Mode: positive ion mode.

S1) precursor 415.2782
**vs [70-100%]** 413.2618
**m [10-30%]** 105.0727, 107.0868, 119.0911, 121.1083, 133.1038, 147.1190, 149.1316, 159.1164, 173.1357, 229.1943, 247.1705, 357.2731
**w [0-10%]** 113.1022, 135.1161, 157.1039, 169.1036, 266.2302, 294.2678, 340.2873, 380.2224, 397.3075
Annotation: Ion formula probably C24H40NaO4+. Much of the strong signal is not assigned to this ion. Elutes at 341 s.

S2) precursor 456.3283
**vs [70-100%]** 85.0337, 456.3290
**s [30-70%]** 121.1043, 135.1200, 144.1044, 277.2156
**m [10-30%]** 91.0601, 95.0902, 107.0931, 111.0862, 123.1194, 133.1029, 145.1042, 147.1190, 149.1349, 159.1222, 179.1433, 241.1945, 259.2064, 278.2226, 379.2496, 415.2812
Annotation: Ion formula probably C25H46NO6+. Much of the strong signal is not assigned to this ion. Elutes at 345 s.

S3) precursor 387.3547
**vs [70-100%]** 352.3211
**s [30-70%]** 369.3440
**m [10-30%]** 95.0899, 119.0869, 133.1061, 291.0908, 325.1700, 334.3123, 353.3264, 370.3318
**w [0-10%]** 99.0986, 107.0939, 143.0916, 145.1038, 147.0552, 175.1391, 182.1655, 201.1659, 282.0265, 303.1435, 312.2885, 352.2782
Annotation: Ion formula probably C22H47N2O3+. A better scan would help confirm this. Elutes at 345 s.
Fragment ions: m/z 119.0869 C9H11+; m/z 312.2885 C19H38NO2+ loss of C3H9NO; m/z 334.3123 C22H40NO+ loss of 2 H2O + NH3; m/z 352.3211 C22H42NO2+ loss of H2O + NH3; m/z 370.3318 C22H44NO3+ loss of NH3
Structure candidates for C22H43NO3 [M+NH4]+, most likely first: 6-(hexadecanoylamino)hexanoic acid, CCCCCCCCCCCCCCCC(=O)NCCCCCC(=O)O (0.04); Aplidiasphingosine, CC(C)=CCC(O)C(C)CCCC(C)=CCCC(C)CC(O)C(N)CO (0.04); Semiplenamide F, CCCCCCCCCCCCCCCC1OC1(C)C(=O)NC(C)CO (0.03); something else (0.89)

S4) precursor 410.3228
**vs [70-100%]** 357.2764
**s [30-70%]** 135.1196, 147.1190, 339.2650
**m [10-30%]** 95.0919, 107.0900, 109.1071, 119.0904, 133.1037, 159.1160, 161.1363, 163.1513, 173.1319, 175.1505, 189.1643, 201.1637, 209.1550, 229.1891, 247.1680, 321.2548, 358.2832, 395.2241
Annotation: The ion is C24H44NO4+. Much of the strong signal is not assigned to this ion. Elutes at 349 s.

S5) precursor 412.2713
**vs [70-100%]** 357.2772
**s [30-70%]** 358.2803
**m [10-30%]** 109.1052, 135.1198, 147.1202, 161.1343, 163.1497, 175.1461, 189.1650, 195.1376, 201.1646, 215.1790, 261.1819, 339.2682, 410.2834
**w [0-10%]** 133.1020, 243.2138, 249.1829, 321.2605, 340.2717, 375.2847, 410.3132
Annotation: Fragments with one fitting formula: 133.1020 C10H13+. Elutes at 350 s.

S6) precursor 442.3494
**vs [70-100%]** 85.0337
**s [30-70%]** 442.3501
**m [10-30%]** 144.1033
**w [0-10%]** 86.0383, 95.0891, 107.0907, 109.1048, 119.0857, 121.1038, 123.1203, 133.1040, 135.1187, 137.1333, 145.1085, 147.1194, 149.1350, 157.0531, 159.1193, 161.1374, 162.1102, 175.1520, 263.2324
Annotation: Ion formula probably C25H48NO5+. Much of the strong signal is not assigned to this ion. Elutes at 352 s.

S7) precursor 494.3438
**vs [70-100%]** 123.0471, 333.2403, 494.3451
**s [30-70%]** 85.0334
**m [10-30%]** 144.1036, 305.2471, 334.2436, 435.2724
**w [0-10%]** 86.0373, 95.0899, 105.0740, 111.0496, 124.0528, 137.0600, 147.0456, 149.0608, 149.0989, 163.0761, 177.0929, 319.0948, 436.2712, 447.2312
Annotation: Ion formula probably C28H48NO6+. A better scan would help confirm this. Elutes at 353 s.

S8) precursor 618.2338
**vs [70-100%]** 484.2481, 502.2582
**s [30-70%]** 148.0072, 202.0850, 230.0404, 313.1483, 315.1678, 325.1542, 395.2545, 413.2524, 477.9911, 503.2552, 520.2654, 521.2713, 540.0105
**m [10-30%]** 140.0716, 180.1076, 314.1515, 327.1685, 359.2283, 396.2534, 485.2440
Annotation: Ion formula probably C26H45NNaO10S2+. Likely class: Steroids and steroid derivatives. Elutes at 354 s.
Fragment ions: m/z 140.0716 C7H10NO2+; m/z 148.0072 C4H6NO3S+; m/z 485.2440 C21H41O10S+

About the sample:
Organism: Mus musculus
Instrument: maXis 4G
Study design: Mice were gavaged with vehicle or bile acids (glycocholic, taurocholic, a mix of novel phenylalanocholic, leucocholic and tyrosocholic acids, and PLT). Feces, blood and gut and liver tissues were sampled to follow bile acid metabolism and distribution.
Extract: methanol-water (7:3)
Time: time point 1
Material: feces
Treatment: glycocholic acid gavage
Project: Bile acids gavage experiment
Accession: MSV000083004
